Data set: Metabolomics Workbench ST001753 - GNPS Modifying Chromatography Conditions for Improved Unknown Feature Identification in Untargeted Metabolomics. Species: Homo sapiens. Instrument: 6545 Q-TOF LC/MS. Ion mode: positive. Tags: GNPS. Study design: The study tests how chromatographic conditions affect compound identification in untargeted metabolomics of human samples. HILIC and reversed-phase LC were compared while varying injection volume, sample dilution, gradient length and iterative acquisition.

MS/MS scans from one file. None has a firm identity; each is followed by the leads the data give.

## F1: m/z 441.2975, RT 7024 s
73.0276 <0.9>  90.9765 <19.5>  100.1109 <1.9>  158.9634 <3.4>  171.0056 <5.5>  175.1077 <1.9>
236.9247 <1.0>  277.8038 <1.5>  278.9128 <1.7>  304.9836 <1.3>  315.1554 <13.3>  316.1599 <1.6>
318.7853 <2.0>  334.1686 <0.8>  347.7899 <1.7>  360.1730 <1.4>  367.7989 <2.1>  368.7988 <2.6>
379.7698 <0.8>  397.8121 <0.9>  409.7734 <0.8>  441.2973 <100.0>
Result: Tentative composition C26H42NaO4+.

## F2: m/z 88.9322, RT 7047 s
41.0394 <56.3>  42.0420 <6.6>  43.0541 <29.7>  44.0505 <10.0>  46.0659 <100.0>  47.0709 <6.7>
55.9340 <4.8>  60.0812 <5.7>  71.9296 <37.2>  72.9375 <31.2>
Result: Reads as iron adduct ion (FeHO2+).

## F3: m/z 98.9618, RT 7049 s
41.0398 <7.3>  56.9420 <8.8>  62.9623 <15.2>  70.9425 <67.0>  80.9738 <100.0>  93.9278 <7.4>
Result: Likely inorganic or metal-containing ion.

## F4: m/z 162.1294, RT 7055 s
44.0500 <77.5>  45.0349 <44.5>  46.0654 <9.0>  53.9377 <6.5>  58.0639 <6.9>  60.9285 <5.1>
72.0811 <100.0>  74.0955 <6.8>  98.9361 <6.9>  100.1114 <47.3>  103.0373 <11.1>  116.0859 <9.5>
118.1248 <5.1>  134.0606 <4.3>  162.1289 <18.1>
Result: By mass alone: 100.1114 C6H14N+, 74.0955 C4H12N+, 72.0811 C4H10N+, 58.0639 C3H8N+, 46.0654 C2H8N+, 44.0500 C2H6N+.

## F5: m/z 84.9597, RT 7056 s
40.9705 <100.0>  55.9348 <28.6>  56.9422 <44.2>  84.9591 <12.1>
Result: Likely inorganic or metal-containing ion.

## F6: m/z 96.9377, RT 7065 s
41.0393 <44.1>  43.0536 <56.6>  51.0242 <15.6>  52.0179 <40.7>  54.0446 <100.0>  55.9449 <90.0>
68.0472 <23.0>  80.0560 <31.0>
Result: No confident match or formula.

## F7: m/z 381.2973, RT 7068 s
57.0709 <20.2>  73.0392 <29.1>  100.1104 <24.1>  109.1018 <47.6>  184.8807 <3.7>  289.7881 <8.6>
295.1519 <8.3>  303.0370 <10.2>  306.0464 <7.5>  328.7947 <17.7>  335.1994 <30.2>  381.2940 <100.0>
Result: By mass alone: 109.1018 C8H13+, 73.0392 C2H5N2O+, 57.0709 C4H9+.

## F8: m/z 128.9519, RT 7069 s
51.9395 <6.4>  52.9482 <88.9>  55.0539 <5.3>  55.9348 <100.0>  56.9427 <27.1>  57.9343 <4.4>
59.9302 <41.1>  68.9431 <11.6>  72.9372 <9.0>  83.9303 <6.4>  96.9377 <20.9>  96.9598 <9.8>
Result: Likely inorganic or metal-containing ion.

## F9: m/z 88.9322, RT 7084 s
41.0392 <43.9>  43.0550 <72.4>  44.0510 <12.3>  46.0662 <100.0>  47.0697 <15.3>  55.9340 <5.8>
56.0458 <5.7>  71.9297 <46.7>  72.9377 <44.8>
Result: Reads as iron adduct ion (FeHO2+).

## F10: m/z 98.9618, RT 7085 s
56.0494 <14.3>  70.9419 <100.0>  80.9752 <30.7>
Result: Likely inorganic or metal-containing ion. A better scan would help confirm this.

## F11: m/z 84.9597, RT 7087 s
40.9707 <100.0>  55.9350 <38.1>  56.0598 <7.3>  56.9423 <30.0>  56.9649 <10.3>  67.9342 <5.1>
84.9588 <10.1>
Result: Likely inorganic or metal-containing ion.

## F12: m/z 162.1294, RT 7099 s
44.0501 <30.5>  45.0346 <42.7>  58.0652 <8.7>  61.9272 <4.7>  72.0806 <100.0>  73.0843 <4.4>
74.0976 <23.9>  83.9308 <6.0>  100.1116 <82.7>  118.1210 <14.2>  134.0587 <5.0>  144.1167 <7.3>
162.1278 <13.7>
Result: By mass alone: 100.1116 C6H14N+, 72.0806 C4H10N+, 58.0652 C3H8N+, 44.0501 C2H6N+.

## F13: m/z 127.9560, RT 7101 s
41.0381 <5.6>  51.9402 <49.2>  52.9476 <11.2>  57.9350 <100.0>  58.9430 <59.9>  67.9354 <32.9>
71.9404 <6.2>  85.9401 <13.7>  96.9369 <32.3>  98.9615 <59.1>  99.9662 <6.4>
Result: Likely inorganic or metal-containing ion.

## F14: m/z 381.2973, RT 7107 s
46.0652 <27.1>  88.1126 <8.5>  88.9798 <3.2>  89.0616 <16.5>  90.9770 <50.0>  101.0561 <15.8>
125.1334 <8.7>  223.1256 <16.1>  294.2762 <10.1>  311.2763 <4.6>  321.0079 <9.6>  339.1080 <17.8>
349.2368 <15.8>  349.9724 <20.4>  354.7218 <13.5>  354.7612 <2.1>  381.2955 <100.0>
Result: By mass alone: 125.1334 C9H17+, 88.1126 C5H14N+, 46.0652 C2H8N+.

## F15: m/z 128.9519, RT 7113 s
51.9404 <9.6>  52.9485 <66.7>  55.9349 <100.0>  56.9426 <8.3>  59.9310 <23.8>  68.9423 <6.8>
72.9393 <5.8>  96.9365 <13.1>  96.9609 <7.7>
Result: Likely inorganic or metal-containing ion.

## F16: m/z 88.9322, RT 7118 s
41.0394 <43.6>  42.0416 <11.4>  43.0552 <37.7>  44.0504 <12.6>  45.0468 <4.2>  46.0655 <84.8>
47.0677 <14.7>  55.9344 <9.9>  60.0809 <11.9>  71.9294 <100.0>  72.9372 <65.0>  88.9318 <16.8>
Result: Reads as iron adduct ion (FeHO2+).

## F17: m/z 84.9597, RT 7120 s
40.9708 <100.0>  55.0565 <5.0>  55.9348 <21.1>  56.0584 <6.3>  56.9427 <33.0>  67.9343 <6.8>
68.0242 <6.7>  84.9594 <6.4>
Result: Likely inorganic or metal-containing ion.

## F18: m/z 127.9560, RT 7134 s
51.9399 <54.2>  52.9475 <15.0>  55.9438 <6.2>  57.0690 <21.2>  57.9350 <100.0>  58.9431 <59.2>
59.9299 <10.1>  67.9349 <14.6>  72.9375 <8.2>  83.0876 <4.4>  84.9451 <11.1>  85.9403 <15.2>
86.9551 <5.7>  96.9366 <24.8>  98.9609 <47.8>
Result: Likely inorganic or metal-containing ion.

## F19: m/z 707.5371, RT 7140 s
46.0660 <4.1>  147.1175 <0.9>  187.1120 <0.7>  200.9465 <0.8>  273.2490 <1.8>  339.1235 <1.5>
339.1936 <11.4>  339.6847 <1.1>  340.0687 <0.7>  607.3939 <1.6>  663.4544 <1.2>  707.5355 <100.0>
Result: By mass alone: 147.1175 C11H15+, 46.0660 C2H8N+.

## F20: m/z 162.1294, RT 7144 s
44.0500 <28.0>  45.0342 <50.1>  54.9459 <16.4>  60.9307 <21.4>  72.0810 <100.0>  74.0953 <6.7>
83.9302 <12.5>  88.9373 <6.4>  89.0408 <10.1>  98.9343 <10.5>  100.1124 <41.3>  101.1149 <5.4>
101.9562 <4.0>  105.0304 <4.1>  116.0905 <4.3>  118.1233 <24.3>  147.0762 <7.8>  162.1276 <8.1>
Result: By mass alone: 74.0953 C4H12N+, 72.0810 C4H10N+, 44.0500 C2H6N+.

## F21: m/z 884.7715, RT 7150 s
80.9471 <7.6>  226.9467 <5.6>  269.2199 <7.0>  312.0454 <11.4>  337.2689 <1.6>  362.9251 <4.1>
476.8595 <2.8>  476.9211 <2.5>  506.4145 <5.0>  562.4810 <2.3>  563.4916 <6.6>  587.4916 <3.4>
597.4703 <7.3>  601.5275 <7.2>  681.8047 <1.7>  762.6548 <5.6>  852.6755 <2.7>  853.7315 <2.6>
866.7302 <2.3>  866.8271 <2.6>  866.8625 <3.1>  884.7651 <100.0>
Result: Tentative composition C56H102NO6+.

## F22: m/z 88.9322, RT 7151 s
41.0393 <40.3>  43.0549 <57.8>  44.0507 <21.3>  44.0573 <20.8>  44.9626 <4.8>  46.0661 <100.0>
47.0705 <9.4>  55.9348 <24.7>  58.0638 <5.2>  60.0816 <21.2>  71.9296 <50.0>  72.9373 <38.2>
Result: Reads as iron adduct ion (FeHO2+).
